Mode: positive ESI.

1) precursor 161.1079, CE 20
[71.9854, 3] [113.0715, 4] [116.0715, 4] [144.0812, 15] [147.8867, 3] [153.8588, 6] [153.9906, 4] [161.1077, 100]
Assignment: Tentative composition C10H13N2+. This scan alone may not settle the call.

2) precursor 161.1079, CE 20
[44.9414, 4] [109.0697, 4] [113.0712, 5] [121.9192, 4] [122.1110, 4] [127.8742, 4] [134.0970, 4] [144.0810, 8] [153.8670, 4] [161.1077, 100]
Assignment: Tentative composition C10H13N2+. This scan alone may not settle the call.

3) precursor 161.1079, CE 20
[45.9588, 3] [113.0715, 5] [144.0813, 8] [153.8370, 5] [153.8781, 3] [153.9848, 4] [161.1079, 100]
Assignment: Tentative composition C10H13N2+. This scan alone may not settle the call.

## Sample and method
Organism: Bacteroides uniformis
Instrument: Thermo Orbitrap Exploris 480
Study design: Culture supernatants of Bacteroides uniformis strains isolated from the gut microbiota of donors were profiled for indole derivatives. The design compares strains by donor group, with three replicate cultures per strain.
Material: culture supernatant
Strain: strain D2
Medium: tryptic soy broth
Sample metadata: chromatography: Reversed phase; CORTECS UPLC T3 (50 x 2.1mm, 1.6um); condition: Control
Study: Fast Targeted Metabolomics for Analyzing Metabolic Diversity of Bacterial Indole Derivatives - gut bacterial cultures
